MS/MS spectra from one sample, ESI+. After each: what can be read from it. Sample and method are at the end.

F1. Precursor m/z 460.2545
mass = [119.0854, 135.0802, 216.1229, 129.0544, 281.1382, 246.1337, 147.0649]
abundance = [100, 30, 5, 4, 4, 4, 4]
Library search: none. Tentative formulas, best first: C22H38NO9+, score 0.74. Assuming C22H38NO9+: assigned ions: 281.1382 C15H21O5+, 246.1337 C11H20NO5+, 216.1229 C10H18NO4+, 147.0649 C6H11O4+, 135.0802 C9H11O+, 129.0544 C6H9O3+, 119.0854 C9H11+. The spectrum may be mixed. tR 0.9 min. Energy setting: 30.

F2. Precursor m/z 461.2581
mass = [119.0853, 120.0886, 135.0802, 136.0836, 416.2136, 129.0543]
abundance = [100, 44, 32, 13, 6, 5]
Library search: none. No confident formula. Fragments with one fitting formula: 135.0802 C9H11O+, 129.0543 C6H9O3+, 119.0853 C9H11+. The spectrum may be mixed. tR 0.9 min. Energy setting: 30.

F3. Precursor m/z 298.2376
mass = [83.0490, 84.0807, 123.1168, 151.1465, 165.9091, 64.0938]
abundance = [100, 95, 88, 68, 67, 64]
Tentative composition C17H32NO3+. The spectrum may be mixed. tR 1.0 min. Energy setting: 30.
Annotated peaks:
  123.1168: C9H15+ (loss of C8H17NO3)
  84.0807: C5H10N+
  83.0490: C5H7O+

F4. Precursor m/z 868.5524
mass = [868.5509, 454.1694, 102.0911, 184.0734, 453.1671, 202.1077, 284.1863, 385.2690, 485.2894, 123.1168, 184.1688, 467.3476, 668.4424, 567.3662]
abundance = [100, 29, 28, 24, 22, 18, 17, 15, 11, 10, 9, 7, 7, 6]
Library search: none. No confident formula. Fragments with one fitting formula: 123.1168 C9H15+, 102.0911 C5H12NO+. The spectrum may be mixed. tR 1.0 min. Energy setting: 30.

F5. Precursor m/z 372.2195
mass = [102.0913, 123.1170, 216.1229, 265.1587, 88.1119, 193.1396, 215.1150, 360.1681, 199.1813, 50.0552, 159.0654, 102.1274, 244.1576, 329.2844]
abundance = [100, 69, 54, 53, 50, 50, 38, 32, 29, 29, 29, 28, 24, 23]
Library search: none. Tentative formulas, best first: C19H34NO4S+, score 0.08. Fragments with one fitting formula: 123.1170 C9H15+, 102.1274 C6H16N+, 102.0913 C5H12NO+, 88.1119 C5H14N+. The spectrum may be mixed. tR 0.9 min. Energy setting: 30.

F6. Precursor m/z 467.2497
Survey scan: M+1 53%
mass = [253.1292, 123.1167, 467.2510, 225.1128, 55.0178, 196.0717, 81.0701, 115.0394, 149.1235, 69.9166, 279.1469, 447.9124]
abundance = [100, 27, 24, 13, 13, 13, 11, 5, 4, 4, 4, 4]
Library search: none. Tentative formulas, best first: C22H35N4O7+, score 0.51. If right, neutral C22H34N4O7, [M+H]+. Assuming C22H35N4O7+: fragments: 253.1292 C11H17N4O3+, 225.1128 C13H13N4+, 196.0717 C8H10N3O3+, 123.1167 C9H15+, 115.0394 C5H7O3+, 81.0701 C6H9+, 55.0178 C3H3O+. tR 1.0 min. Energy setting: 30.

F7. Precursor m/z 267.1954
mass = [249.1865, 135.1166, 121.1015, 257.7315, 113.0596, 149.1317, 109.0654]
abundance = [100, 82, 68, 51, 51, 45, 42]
The ion is C16H27O3+. The spectrum may be mixed. tR 0.9 min. Energy setting: 30.
Annotated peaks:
  149.1317: C11H17+ (loss of C5H10O3)
  135.1166: C10H15+ (loss of C6H12O3)
  121.1015: C9H13+ (loss of C7H14O3)
  113.0596: C6H9O2+ (loss of C10H18O)
  109.0654: C7H9O+ (loss of C9H18O2)

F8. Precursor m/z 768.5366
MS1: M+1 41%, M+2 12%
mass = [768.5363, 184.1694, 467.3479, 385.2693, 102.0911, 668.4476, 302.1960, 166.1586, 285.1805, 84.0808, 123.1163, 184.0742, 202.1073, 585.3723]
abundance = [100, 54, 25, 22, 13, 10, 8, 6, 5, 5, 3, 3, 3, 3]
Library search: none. No confident formula. Fragments with one fitting formula: 166.1586 C11H20N+, 123.1163 C9H15+, 102.0911 C5H12NO+, 84.0808 C5H10N+. tR 1.0 min. Energy setting: 30.

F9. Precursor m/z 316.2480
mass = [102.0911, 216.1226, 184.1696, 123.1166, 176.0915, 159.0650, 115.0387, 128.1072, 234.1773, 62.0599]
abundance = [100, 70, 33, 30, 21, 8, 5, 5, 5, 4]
Tentative composition C17H34NO4+. The spectrum may be mixed. tR 0.9 min. Energy setting: 30.
Annotated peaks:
  216.1226: C10H18NO4+ (loss of C7H16)
  184.1696: C11H22NO+ (loss of C6H12O3)
  176.0915: C7H14NO4+ (loss of C10H20)
  159.0650: C7H11O4+ (loss of C10H23N)
  128.1072: C7H14NO+ (loss of C10H20O3)
  123.1166: C9H15+ (loss of C8H19NO4)
  115.0387: C5H7O3+
  102.0911: C5H12NO+
  62.0599: C2H8NO+

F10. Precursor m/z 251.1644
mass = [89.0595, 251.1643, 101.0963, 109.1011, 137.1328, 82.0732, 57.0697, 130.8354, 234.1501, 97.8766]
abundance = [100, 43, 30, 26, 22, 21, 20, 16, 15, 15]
The ion is C15H23O3+. This scan alone may not settle the call. The spectrum may be mixed. tR 0.9 min. Energy setting: 30.
Ranked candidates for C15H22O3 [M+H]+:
  0.09 CC=CC1OC(=O)C2(CCCCC2)C(=O)C1(C)C
  0.06 CC1=CC(=O)C(C)(CC(C)=CC(=O)O)CC(C)C1
  0.85 none of these
Annotated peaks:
  251.1643: C15H23O3+ (precursor)
  137.1328: C10H17+ (loss of C5H6O3)
  109.1011: C8H13+ (loss of C7H10O3)
  101.0963: C6H13O+ (loss of C9H10O2)
  57.0697: C4H9+ (loss of C11H14O3)

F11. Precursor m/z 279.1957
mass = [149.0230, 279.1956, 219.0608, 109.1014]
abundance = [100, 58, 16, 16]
Tentative composition C17H27O3+. This scan alone may not settle the call. The spectrum may be mixed. tR 1.0 min. Energy setting: 30.

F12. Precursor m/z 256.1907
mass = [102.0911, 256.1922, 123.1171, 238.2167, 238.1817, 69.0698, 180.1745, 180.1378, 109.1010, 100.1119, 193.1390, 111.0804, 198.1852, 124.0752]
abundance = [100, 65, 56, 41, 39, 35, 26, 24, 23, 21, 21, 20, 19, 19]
Tentative composition C14H26NO3+. The spectrum may be mixed. tR 0.9 min. Energy setting: 30.
Annotated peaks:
  256.1922: C14H26NO3+ (precursor)
  198.1852: C12H24NO+ (loss of C2H2O2)
  180.1745: C12H22N+ (loss of C2H4O3)
  180.1378: C11H18NO+ (loss of C3H8O2)
  124.0752: C7H10NO+ (loss of C7H16O2)
  123.1171: C9H15+ (loss of C5H11NO3)
  111.0804: C7H11O+ (loss of C7H15NO2)
  109.1010: C8H13+ (loss of C6H13NO3)
  102.0911: C5H12NO+ (loss of C9H14O2)
  100.1119: C6H14N+ (loss of C8H12O3)
  69.0698: C5H9+ (loss of C9H17NO3)

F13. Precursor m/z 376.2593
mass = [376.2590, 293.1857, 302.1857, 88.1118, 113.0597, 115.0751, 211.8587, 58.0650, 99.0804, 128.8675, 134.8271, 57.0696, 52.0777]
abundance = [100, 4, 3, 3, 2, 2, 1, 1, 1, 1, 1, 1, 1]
Tentative composition C21H34N3O3+. This ion alone may not settle the call. The spectrum may be mixed. tR 1.0 min. Energy setting: 30.
Annotated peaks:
  376.2590: C21H34N3O3+ (precursor)
  302.1857: C17H24N3O2+ (loss of C4H10O)
  293.1857: C16H25N2O3+ (loss of C5H9N)
  115.0751: C6H11O2+
  113.0597: C6H9O2+
  99.0804: C6H11O+
  88.1118: C5H14N+
  58.0650: C3H8N+
  57.0696: C4H9+

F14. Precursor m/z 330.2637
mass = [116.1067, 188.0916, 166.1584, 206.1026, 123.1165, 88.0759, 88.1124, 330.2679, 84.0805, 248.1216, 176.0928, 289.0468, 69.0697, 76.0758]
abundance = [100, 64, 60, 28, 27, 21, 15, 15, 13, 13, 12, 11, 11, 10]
Tentative composition C18H36NO4+. The spectrum may be mixed. tR 1.0 min. Energy setting: 30.
Annotated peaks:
  188.0916: C8H14NO4+ (loss of C10H22)
  166.1584: C11H20N+ (loss of C7H16O4)
  123.1165: C9H15+
  116.1067: C6H14NO+
  88.1124: C5H14N+
  88.0759: C4H10NO+
  84.0805: C5H10N+
  76.0758: C3H10NO+
  69.0697: C5H9+

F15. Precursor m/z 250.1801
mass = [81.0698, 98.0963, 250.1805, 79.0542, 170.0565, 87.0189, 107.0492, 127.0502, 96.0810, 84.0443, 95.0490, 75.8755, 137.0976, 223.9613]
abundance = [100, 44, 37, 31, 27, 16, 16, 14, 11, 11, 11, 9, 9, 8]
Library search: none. No confident formula. Fragments with one fitting formula: 107.0492 C7H7O+, 98.0963 C6H12N+, 96.0810 C6H10N+, 95.0490 C6H7O+, 84.0443 C4H6NO+, 81.0698 C6H9+, 79.0542 C6H7+. The spectrum may be mixed. tR 0.9 min. Energy setting: 30.

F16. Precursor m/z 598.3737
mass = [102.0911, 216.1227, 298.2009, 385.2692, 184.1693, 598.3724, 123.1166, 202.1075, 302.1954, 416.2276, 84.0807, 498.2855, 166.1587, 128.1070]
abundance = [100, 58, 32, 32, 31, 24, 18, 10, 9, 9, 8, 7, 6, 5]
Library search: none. No confident formula. Fragments with one fitting formula: 166.1587 C11H20N+, 128.1070 C7H14NO+, 123.1166 C9H15+, 102.0911 C5H12NO+, 84.0807 C5H10N+. tR 0.9 min. Energy setting: 30.

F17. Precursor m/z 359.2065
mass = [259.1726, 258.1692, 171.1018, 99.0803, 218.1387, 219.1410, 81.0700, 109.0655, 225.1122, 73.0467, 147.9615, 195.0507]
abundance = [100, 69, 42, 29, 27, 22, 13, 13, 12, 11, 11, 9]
Tentative composition C18H31O7+. This ion alone may not settle the call. The spectrum may be mixed. tR 1.0 min. Energy setting: 30.

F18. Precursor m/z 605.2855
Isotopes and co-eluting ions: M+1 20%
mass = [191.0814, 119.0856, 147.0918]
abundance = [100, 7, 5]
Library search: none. No confident formula. Fragments with one fitting formula: 147.0918 C9H11N2+, 119.0856 C9H11+. tR 1.0 min. Energy setting: 30.

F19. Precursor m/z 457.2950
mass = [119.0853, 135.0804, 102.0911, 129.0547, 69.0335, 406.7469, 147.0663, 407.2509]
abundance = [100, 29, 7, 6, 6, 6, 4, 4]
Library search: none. No confident formula. Fragments with one fitting formula: 135.0804 C9H11O+, 129.0547 C6H9O3+, 119.0853 C9H11+, 102.0911 C5H12NO+, 69.0335 C4H5O+. The spectrum may be mixed. tR 0.9 min. Energy setting: 30.

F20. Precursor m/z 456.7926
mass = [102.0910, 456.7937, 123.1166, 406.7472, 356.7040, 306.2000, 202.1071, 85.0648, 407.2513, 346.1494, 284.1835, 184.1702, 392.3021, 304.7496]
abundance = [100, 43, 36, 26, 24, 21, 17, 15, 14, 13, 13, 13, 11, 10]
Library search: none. No confident formula. Fragments with one fitting formula: 123.1166 C9H15+, 102.0910 C5H12NO+, 85.0648 C5H9O+. The spectrum may be mixed. tR 0.9 min. Energy setting: 30.

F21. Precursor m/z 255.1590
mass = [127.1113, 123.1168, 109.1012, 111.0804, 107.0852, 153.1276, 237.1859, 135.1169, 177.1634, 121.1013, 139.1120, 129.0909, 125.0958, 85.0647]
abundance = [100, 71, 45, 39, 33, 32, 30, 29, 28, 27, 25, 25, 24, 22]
C14H23O4+; most likely C14H22O4 as [M+H]+. No structure assigned. The spectrum may be mixed. tR 1.0 min. Energy setting: 30.
Annotated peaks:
  177.1634: C13H21+ (loss of CH2O4)
  153.1276: C10H17O+ (loss of C4H6O3)
  139.1120: C9H15O+ (loss of C5H8O3)
  135.1169: C10H15+ (loss of C4H8O4)
  129.0909: C7H13O2+ (loss of C7H10O2)
  127.1113: C8H15O+ (loss of C6H8O3)
  125.0958: C8H13O+ (loss of C6H10O3)
  123.1168: C9H15+ (loss of C5H8O4)
  121.1013: C9H13+ (loss of C5H10O4)
  111.0804: C7H11O+ (loss of C7H12O3)
  109.1012: C8H13+ (loss of C6H10O4)
  107.0852: C8H11+ (loss of C6H12O4)
  85.0647: C5H9O+ (loss of C9H14O3)

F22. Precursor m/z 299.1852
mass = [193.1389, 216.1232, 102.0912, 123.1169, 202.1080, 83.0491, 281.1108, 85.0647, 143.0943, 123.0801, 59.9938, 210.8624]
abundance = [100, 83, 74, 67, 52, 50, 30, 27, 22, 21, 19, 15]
The ion is C16H27O5+. This ion alone may not settle the call. Some main peaks are unassigned, so the spectrum may be mixed. The spectrum may be mixed. tR 0.9 min. Energy setting: 30.

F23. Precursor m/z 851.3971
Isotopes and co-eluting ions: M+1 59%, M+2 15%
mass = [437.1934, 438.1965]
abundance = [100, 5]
Tentative composition C48H60NaO12+. tR 1.0 min. Energy setting: 30.
Annotated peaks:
  437.1934: C24H30NaO6+

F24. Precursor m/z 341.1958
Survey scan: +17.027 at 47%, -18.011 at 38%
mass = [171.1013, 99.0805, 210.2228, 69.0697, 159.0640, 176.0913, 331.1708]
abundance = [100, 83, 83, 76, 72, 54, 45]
Tentative composition C18H29O6+. This scan alone may not settle the call. tR 0.9 min. Energy setting: 30.
Annotated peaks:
  171.1013: C9H15O3+ (loss of C9H14O3)
  159.0640: C7H11O4+ (loss of C11H18O2)
  99.0805: C6H11O+
  69.0697: C5H9+

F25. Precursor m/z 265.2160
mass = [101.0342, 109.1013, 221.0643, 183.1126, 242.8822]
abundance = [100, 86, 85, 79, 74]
Tentative composition C17H29O2+. This scan alone may not settle the call. The spectrum may be mixed. tR 1.0 min. Energy setting: 30.

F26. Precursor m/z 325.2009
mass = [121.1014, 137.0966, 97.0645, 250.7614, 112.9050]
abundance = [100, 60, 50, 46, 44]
Tentative composition C18H29O5+. This scan alone may not settle the call. The spectrum may be mixed. tR 0.9 min. Energy setting: 30.
Annotated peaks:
  137.0966: C9H13O+ (loss of C9H16O4)
  121.1014: C9H13+
  97.0645: C6H9O+

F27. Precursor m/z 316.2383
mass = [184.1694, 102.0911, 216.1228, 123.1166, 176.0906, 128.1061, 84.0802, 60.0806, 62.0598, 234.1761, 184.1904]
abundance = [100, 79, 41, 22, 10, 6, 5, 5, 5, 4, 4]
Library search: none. No confident formula. Fragments with one fitting formula: 123.1166 C9H15+, 102.0911 C5H12NO+, 84.0802 C5H10N+. The spectrum may be mixed. tR 0.9 min. Energy setting: 30.

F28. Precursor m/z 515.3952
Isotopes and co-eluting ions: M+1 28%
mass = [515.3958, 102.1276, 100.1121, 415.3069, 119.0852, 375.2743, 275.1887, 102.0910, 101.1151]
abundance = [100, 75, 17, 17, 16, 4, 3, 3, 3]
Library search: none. Tentative formulas, best first: C30H51N4O3+, score 0.39. Fragments with one fitting formula: 119.0852 C9H11+, 102.1276 C6H16N+, 100.1121 C6H14N+. tR 1.0 min. Energy setting: 30.

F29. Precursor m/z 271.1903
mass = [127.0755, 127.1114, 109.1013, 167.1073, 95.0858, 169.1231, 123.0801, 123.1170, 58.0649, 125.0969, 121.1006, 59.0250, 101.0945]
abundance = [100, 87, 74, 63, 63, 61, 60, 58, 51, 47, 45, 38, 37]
Tentative composition C15H27O4+. The spectrum may be mixed. tR 0.9 min. Energy setting: 30.
Ranked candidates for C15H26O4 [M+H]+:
  0.05 plakortide L, CCCC=CC1(CC)CC(CC)C(CC(=O)O)OO1
  0.05 (5-oxo-2,3-dipropyloxolan-3-yl) 2-methylbutanoate, CCCC1OC(=O)CC1(CCC)OC(=O)C(C)CC
  0.90 none of these
Annotated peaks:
  167.1073: C10H15O2+ (loss of C5H12O2)
  127.1114: C8H15O+ (loss of C7H12O3)
  127.0755: C7H11O2+ (loss of C8H16O2)
  123.1170: C9H15+ (loss of C6H12O4)
  123.0801: C8H11O+ (loss of C7H16O3)
  121.1006: C9H13+ (loss of C6H14O4)
  109.1013: C8H13+ (loss of C7H14O4)
  95.0858: C7H11+ (loss of C8H16O4)

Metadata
Mass spectrometer: Thermo Orbitrap ID-X Tribrid
This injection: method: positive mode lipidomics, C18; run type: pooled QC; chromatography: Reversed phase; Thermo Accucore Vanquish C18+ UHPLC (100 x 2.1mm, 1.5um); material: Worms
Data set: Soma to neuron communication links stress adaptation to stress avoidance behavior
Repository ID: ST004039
